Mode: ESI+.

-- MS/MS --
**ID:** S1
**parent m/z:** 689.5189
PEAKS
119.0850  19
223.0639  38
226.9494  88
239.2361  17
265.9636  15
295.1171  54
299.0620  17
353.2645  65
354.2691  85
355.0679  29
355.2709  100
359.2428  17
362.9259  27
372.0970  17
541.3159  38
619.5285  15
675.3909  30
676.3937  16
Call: Fragments with one fitting formula: 119.0850 C9H11+. Retention time: 760 s.

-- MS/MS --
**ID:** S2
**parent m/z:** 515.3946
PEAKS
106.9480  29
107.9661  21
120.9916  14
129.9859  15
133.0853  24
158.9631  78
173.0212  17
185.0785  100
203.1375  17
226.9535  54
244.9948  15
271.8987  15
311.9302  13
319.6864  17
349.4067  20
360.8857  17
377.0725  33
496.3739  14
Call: Fragments with one fitting formula: 133.0853 C6H13O3+. Commonly read as 133.0853 (polyethylene glycol unit), though other structures fit. Retention time: 760 s.

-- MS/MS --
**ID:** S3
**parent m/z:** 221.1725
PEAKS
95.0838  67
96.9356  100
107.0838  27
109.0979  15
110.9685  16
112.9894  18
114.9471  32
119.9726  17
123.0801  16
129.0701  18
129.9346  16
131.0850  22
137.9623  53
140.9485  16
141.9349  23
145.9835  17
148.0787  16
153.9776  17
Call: Unknown. Retention time: 773 s.

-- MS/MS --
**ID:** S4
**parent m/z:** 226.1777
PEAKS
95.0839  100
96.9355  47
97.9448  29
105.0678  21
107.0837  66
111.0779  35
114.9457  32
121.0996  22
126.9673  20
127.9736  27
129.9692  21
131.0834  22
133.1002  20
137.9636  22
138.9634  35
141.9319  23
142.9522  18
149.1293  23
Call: Best ion formula, uncertain: C13H24NO2+. This scan alone may not settle the call. Some main peaks are unassigned, so the spectrum may be mixed. Retention time: 775 s.

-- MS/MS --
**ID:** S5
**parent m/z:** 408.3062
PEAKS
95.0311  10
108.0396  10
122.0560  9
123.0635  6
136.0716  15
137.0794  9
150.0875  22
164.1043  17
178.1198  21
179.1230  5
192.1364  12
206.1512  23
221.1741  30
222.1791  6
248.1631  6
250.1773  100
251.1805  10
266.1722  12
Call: Candidate ion formulas, none certain: C24H42NO4+ (69% of fragment height). Retention time: 783 s.

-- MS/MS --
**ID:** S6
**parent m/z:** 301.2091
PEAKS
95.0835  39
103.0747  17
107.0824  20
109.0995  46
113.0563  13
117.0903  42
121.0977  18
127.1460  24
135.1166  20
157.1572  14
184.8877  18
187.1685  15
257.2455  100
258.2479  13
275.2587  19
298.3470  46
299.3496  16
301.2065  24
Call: Fragments with one fitting formula: 127.1460 C9H19+, 117.0903 C6H13O2+, 109.0995 C8H13+, 103.0747 C5H11O2+. Retention time: 792 s.

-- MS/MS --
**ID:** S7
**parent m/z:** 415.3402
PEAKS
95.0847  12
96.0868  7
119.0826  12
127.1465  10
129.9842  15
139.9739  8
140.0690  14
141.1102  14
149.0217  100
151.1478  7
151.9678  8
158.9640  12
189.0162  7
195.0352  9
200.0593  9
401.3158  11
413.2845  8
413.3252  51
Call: Best ion formula, uncertain: C24H47O5+. This scan alone may not settle the call. Some main peaks are unassigned, so the spectrum may be mixed. Retention time: 794 s.

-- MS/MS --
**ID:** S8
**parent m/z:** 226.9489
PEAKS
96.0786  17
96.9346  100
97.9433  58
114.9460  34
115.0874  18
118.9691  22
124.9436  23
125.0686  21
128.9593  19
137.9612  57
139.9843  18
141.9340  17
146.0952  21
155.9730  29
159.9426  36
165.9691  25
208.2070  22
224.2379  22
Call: Reads as inorganic or metal-containing ion. (p = 0.65). Retention time: 796 s.

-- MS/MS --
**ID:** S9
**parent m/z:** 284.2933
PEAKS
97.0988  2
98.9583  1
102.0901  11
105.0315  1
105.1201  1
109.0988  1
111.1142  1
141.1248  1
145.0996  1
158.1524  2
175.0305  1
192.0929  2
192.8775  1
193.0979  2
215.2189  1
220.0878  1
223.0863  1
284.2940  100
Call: Composition C18H38NO+; not identified further. Retention time: 797 s.

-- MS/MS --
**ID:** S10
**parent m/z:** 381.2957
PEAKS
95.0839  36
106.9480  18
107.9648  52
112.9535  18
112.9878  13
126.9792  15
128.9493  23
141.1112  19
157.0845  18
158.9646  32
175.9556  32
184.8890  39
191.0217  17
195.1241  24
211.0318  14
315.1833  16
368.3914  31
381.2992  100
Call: Fragments with one fitting formula: 95.0839 C7H11+. Retention time: 805 s.

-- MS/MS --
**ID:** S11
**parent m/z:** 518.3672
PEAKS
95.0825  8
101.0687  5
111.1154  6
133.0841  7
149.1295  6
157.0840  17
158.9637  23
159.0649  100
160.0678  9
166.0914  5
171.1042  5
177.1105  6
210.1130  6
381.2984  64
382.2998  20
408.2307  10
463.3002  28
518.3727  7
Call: Best ion formula, uncertain: C27H52NO8+. This scan alone may not settle the call. Retention time: 809 s.

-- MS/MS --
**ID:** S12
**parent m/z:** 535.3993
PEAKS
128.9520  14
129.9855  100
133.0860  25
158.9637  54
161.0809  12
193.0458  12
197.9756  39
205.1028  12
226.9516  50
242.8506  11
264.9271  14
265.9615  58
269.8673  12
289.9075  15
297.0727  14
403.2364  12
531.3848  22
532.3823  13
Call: Unassigned. Retention time: 813 s.

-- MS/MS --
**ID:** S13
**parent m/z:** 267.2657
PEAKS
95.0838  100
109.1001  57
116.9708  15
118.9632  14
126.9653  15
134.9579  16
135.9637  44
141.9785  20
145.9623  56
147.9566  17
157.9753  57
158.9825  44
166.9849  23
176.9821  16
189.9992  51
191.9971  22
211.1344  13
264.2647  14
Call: Best ion formula, uncertain: C18H35O+. This scan alone may not settle the call. Some main peaks are unassigned, so the spectrum may be mixed. Retention time: 819 s.

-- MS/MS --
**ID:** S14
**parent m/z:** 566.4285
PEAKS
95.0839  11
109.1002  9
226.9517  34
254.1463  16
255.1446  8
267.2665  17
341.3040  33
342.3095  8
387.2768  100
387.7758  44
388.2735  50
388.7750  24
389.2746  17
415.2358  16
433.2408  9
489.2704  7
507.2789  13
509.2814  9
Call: Fragments with one fitting formula: 109.1002 C8H13+, 95.0839 C7H11+. Retention time: 821 s.

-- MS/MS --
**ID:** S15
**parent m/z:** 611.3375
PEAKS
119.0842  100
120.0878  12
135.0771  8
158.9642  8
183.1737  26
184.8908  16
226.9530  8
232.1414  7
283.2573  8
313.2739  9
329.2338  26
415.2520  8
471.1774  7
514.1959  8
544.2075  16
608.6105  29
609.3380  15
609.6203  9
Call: Fragments with one fitting formula: 119.0842 C9H11+. Retention time: 823 s.

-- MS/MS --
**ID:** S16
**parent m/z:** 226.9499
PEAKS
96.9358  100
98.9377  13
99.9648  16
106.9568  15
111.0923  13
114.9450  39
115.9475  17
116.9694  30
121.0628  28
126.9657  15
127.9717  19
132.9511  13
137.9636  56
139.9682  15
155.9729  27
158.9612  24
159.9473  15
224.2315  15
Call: Reads as inorganic or metal-containing ion. (p = 0.65). Retention time: 828 s.

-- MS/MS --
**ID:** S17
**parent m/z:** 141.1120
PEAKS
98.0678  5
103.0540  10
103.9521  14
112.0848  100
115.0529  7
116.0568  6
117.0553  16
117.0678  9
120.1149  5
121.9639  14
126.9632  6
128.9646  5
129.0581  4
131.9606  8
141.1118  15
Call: Best ion formula, uncertain: C6H13N4+. This scan alone may not settle the call. Some main peaks are unassigned, so the spectrum may be mixed. Retention time: 847 s.

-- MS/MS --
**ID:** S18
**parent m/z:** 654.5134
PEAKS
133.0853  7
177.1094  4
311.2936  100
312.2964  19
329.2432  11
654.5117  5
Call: Best ion formula, uncertain: C34H72NO10+. This scan alone may not settle the call. Retention time: 848 s.

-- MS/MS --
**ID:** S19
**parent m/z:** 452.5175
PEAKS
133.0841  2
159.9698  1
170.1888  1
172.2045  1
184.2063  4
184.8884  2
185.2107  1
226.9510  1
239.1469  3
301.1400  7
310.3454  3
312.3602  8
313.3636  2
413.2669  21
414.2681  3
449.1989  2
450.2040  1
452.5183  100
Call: Fragments with one fitting formula: 172.2045 C11H26N+, 170.1888 C11H24N+. Retention time: 852 s.

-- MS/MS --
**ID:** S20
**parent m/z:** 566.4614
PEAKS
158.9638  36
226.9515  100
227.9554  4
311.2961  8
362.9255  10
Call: Best ion formula, uncertain: C30H64NO8+. This ion alone may not settle the call. Some main peaks are unassigned, so the spectrum may be mixed. Retention time: 854 s.

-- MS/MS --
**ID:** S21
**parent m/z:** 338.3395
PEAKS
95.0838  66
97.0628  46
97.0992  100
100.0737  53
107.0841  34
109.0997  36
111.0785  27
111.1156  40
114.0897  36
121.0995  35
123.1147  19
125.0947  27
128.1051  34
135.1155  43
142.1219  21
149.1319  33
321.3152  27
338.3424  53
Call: Fragments with one fitting formula: 135.1155 C10H15+, 121.0995 C9H13+, 111.1156 C8H15+, 109.0997 C8H13+, 95.0838 C7H11+. Retention time: 855 s.

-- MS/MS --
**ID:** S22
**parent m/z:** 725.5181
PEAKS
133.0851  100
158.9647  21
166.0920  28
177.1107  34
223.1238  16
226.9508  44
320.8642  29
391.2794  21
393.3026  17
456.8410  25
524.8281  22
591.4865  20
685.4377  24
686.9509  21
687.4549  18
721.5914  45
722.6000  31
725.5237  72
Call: Fragments with one fitting formula: 133.0851 C6H13O3+. Commonly read as 133.0851 (polyethylene glycol unit), though other structures fit. Retention time: 857 s.

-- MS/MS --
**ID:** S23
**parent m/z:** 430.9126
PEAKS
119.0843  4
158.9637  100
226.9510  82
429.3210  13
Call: Reads as inorganic or metal-containing ion. (p = 0.80). Retention time: 858 s.

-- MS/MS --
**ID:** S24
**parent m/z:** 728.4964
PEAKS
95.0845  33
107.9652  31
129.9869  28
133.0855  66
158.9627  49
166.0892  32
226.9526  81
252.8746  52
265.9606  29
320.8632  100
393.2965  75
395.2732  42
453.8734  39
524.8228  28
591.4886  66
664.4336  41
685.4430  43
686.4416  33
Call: Fragments with one fitting formula: 133.0855 C6H13O3+, 95.0845 C7H11+. Commonly read as 133.0855 (polyethylene glycol unit), though other structures fit. Retention time: 858 s.

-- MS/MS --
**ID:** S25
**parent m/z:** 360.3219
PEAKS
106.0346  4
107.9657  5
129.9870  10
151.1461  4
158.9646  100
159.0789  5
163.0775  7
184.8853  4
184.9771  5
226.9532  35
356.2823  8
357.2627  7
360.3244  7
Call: Best ion formula, uncertain: C22H43NNaO+. This ion alone may not settle the call. Some main peaks are unassigned, so the spectrum may be mixed. Retention time: 861 s.

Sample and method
Organism or sample type: Xenorhabdus
Acquired on: impact
Preparation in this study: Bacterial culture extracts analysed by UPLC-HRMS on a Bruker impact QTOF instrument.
Project: Xenorhabdus Photorhabdus GoetheUni
Keywords: Xenorhabdus, Photorhabus
